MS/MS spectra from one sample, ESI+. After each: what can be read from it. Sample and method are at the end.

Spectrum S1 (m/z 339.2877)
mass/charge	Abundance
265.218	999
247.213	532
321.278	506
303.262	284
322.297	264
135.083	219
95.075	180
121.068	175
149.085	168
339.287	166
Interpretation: Ion formula probably C21H39O3+. Some main peaks are unassigned, so the spectrum may be mixed. Retention 57.0 min.

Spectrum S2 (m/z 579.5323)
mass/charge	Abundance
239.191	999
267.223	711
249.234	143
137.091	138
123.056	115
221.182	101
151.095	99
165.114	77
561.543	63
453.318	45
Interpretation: The ion is C37H71O4+. A better scan would help confirm this. Retention 57.2 min.

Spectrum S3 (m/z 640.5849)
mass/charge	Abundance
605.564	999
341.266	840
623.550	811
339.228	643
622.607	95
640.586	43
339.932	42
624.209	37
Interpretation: Ion formula probably C39H78NO5+. A better scan would help confirm this. Retention 57.1 min.

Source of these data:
Sample origin: Homo sapiens
MS platform: LTQ Orbitrap Velos
Preparation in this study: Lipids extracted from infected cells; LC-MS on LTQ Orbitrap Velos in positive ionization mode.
Sample metadata: method: lipidomics, positive ionization, LTQ Orbitrap Velos; strain: 2B4; material: cells; time: 24 h post-infection; dose: MOI 5; treatment: mock infection
Title: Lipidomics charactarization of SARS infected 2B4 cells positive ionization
Tags: proteomics
